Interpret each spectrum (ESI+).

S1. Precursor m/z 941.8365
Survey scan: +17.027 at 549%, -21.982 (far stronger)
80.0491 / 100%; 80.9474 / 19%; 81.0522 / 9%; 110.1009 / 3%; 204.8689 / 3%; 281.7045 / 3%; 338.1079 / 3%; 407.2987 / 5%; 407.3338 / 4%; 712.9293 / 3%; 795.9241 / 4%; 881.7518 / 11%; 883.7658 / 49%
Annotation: Tentative composition C60H110NO6+. The selected precursor is its M+1 isotope peak. Confidence 0.84. It comes off at 15.5 min. Collision energy 27.

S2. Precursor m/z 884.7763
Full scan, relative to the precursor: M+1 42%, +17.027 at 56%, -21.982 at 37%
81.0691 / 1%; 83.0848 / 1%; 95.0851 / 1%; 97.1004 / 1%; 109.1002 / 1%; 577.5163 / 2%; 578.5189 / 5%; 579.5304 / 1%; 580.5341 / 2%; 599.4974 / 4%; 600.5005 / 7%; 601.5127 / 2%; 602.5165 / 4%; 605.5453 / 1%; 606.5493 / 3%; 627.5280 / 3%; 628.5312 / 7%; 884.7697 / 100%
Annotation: Composition C55H104NaO6+; not identified further. The selected precursor is its M+1 isotope peak. It comes off at 15.5 min. Collision energy 27.

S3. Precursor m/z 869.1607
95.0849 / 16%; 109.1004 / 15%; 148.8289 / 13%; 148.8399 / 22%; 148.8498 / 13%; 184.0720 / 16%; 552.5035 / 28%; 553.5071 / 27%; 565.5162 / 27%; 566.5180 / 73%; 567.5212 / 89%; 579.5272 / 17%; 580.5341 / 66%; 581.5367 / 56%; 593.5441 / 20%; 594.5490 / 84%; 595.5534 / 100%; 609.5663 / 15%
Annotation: Small ions: 109.1004 C8H13+, 95.0849 C7H11+. It comes off at 15.5 min. Collision energy 27.

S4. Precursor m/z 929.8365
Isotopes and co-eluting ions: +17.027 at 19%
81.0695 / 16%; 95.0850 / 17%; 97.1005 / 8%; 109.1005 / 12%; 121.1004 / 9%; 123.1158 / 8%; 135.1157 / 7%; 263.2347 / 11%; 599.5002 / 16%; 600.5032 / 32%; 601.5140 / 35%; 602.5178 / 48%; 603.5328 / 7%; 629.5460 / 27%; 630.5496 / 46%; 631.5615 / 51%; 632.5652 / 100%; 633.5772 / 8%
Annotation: Composition C59H110NO6+; not identified further. The selected precursor is its M+1 isotope peak. It comes off at 15.5 min. Collision energy 27.

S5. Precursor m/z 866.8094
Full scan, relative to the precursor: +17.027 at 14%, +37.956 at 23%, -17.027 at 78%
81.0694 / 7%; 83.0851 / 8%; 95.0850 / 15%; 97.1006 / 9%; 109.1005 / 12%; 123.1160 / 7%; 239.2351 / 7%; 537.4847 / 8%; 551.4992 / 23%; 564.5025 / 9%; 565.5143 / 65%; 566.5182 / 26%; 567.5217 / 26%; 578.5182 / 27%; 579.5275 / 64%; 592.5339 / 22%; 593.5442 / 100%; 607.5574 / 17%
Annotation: Tentative composition C54H106NO6+. It comes off at 15.5 min. Collision energy 27.

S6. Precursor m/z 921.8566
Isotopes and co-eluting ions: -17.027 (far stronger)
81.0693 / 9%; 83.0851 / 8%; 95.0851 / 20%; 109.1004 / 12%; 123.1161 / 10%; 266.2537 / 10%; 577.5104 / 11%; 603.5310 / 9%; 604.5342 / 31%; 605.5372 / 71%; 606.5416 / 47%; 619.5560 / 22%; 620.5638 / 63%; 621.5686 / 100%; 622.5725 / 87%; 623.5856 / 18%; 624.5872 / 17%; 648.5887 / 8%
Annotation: Composition C57H113N2O6+; not identified further. Another ion of the same compound would help confirm this. It comes off at 15.5 min. Collision energy 27.

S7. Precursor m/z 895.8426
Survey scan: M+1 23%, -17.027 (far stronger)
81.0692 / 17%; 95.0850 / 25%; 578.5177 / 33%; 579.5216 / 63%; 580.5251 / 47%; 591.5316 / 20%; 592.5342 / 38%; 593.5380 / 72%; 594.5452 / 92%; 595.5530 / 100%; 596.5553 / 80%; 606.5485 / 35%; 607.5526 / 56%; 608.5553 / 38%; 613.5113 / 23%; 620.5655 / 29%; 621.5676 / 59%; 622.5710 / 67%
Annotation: Composition C55H111N2O6+; not identified further. Another ion of the same compound would help confirm this. It comes off at 15.6 min. Collision energy 27.

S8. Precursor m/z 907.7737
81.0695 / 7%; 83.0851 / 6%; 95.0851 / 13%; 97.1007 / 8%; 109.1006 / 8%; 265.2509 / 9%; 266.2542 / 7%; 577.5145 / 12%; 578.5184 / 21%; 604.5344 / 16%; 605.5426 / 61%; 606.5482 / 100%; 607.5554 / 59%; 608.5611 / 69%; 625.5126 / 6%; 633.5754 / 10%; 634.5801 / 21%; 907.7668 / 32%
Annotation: Composition C57H104NaO6+; not identified further. A better scan would help confirm this. Some main peaks are unassigned, so the spectrum may be mixed. The spectrum may be mixed. It comes off at 15.6 min. Collision energy 27.

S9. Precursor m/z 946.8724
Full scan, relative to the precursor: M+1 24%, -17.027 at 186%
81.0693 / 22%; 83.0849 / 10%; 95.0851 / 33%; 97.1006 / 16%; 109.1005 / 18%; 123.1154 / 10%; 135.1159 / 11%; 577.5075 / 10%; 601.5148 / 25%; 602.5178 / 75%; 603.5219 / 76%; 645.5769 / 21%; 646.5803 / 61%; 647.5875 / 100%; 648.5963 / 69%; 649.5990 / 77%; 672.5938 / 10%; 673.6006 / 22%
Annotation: Composition C60H114NO6+; not identified further. The selected precursor is its M+2 isotope peak. It comes off at 15.6 min. Collision energy 27.

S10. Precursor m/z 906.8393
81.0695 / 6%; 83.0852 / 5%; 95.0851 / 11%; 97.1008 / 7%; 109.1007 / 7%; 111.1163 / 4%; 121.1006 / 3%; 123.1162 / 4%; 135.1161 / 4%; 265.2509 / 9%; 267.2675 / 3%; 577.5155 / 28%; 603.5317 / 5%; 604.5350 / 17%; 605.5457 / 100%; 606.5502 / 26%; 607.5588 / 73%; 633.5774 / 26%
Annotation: Tentative composition C57H110NO6+. It comes off at 15.6 min. Collision energy 27.

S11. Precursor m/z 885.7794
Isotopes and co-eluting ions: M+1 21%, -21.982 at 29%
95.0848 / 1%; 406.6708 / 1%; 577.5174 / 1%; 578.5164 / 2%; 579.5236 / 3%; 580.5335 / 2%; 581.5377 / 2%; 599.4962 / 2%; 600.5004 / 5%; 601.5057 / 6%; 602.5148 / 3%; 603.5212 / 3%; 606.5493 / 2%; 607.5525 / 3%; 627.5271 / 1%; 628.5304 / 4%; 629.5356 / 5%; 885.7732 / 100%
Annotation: Composition C55H104NaO6+; not identified further. The selected precursor is its M+2 isotope peak. It comes off at 15.6 min. Collision energy 27.

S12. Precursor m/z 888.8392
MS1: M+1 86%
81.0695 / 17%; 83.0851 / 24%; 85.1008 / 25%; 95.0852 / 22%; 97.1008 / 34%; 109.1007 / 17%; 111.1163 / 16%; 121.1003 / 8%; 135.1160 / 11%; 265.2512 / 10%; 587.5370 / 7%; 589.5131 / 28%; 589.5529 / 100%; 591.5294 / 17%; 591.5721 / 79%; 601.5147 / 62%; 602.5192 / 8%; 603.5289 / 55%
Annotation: Tentative composition C57H110NO5+. It comes off at 15.6 min. Collision energy 27.
Peak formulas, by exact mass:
81.0695 = C6H9+
83.0851 = C6H11+
85.1008 = C6H13+
95.0852 = C7H11+
97.1008 = C7H13+
109.1007 = C8H13+
111.1163 = C8H15+
121.1003 = C9H13+
135.1160 = C10H15+
265.2512 = C18H33O+
587.5370 = C39H71O3+
589.5131 = C38H69O4+
589.5529 = C39H73O3+
591.5294 = C38H71O4+
603.5289 = C39H71O4+

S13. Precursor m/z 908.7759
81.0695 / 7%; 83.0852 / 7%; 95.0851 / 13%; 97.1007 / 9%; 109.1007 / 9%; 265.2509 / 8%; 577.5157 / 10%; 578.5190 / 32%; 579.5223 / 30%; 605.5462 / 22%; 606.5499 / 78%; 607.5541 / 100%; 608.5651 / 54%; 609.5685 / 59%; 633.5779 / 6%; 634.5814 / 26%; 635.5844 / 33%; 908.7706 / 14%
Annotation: Tentative composition C57H104NaO6+. The selected precursor is its M+1 isotope peak. The spectrum may be mixed. It comes off at 15.6 min. Collision energy 27.

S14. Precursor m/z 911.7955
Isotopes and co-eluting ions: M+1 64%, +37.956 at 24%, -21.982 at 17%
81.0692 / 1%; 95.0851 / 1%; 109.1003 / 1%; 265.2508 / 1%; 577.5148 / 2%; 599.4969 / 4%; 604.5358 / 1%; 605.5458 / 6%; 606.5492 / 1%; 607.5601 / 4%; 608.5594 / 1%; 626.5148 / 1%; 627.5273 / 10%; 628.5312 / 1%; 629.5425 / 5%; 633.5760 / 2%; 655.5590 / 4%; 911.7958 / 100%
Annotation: Tentative composition C57H106NaO6+. It comes off at 15.6 min. Collision energy 27.

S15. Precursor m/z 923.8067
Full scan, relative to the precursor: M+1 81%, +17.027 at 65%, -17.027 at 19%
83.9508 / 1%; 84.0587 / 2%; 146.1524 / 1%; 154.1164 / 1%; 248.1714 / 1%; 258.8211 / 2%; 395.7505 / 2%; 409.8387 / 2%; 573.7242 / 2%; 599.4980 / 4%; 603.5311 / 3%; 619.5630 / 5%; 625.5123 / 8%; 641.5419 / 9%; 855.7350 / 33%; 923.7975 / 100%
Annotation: Tentative composition C58H108NaO6+. It comes off at 15.6 min. Collision energy 27.
Peak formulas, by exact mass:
625.5123 = C39H70NaO4+
641.5419 = C40H74NaO4+
855.7350 = C53H100NaO6+ loss of C5H8
923.7975 = C58H108NaO6+ (precursor)

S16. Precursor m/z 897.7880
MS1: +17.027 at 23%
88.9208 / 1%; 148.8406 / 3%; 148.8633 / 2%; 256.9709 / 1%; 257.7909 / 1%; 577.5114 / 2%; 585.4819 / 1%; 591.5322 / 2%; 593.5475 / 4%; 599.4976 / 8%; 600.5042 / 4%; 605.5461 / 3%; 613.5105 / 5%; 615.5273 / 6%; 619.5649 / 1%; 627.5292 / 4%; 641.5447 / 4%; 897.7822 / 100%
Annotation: Tentative composition C56H106NaO6+. It comes off at 15.6 min. Collision energy 27.
Peak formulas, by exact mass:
577.5114 = C35H70NaO4+
585.4819 = C36H66NaO4+
591.5322 = C38H71O4+
593.5475 = C38H73O4+
599.4976 = C37H68NaO4+
613.5105 = C38H70NaO4+
615.5273 = C38H72NaO4+
619.5649 = C40H75O4+
627.5292 = C39H72NaO4+
641.5447 = C40H74NaO4+
897.7822 = C56H106NaO6+ (precursor)

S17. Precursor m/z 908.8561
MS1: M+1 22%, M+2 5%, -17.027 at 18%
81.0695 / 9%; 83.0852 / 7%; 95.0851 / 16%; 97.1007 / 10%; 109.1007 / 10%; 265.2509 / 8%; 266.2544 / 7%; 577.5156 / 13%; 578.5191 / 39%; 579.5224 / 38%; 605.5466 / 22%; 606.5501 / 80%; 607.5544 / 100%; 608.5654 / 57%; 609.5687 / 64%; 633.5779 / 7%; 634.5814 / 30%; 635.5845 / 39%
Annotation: Tentative composition C57H112NO6+. The selected precursor is its M+2 isotope peak. It comes off at 15.6 min. Collision energy 27.

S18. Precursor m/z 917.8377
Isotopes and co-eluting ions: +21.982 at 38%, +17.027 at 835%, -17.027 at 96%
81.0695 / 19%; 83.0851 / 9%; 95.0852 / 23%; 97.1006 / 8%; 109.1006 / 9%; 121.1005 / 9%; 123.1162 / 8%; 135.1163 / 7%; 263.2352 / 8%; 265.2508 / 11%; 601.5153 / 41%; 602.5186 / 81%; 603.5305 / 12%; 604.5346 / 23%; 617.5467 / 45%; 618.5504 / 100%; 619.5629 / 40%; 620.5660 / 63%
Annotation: Composition C58H110NO6+; not identified further. The selected precursor is its M+1 isotope peak. It comes off at 15.7 min. Collision energy 27.

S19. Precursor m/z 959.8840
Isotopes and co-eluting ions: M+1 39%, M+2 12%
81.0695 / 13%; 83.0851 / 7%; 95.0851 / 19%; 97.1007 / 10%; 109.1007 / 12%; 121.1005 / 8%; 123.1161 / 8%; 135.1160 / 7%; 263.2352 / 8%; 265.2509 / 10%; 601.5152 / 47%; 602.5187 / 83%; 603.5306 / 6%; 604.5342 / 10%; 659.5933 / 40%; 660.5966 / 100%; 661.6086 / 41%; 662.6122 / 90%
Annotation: Composition C61H116NO6+; not identified further. The selected precursor is its M+1 isotope peak. It comes off at 15.7 min. Collision energy 27.

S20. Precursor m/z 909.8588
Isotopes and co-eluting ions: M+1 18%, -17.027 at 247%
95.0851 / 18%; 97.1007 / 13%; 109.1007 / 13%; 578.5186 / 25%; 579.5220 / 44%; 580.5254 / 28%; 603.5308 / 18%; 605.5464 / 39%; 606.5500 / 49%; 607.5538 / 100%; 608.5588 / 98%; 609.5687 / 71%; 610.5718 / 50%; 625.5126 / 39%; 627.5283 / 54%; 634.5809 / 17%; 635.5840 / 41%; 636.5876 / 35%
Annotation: Composition C56H113N2O6+; not identified further. Another ion of the same compound would help confirm this. It comes off at 15.7 min. Collision energy 27.

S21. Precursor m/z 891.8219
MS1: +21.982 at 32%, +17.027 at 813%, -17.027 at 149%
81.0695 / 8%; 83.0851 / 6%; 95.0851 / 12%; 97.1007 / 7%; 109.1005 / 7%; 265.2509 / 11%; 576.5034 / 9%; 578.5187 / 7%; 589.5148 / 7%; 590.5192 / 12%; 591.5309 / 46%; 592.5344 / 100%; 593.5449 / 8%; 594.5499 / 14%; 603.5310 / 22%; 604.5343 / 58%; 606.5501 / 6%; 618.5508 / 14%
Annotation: Composition C56H108NO6+; not identified further. The selected precursor is its M+1 isotope peak. It comes off at 15.7 min. Collision energy 27.

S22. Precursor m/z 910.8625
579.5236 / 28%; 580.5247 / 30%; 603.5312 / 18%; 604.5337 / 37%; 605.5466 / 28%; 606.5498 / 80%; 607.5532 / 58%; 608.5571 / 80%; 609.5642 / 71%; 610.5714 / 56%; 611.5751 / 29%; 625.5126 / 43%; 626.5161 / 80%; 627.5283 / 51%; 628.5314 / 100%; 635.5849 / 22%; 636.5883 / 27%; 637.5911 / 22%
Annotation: Unknown. The spectrum may be mixed. It comes off at 15.7 min. Collision energy 27.

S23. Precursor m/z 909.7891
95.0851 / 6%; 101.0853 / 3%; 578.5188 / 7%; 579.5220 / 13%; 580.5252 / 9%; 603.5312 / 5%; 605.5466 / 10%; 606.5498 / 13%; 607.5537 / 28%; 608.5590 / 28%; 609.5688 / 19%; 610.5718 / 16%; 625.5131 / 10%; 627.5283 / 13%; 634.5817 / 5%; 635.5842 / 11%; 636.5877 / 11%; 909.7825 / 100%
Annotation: Tentative composition C57H106NaO6+. The spectrum may be mixed. It comes off at 15.7 min. Collision energy 27.

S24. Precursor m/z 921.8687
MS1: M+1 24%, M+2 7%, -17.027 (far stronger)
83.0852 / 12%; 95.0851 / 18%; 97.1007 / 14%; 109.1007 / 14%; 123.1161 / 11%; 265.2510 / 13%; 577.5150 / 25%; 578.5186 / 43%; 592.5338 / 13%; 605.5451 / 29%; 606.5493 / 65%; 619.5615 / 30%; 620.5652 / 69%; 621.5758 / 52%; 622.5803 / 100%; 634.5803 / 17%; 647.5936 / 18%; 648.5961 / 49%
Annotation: Composition C58H114NO6+; not identified further. The selected precursor is its M+1 isotope peak. It comes off at 15.8 min. Collision energy 27.

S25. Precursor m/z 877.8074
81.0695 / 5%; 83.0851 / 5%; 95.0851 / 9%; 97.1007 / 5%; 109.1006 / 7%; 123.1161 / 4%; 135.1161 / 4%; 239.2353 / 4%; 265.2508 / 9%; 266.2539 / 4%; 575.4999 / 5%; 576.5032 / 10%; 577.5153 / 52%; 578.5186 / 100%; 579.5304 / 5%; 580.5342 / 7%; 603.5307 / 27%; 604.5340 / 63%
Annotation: Composition C55H106NO6+; not identified further. The selected precursor is its M+1 isotope peak. It comes off at 15.8 min. Collision energy 27.

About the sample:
Species: Helicoverpa armigera
MS platform: Thermo Fusion Tribrid Orbitrap
Method: positive mode
Time: late response (48 h)
Medium: artificial diet
Material: whole larvae
Treatment: artificial diet (control)
Run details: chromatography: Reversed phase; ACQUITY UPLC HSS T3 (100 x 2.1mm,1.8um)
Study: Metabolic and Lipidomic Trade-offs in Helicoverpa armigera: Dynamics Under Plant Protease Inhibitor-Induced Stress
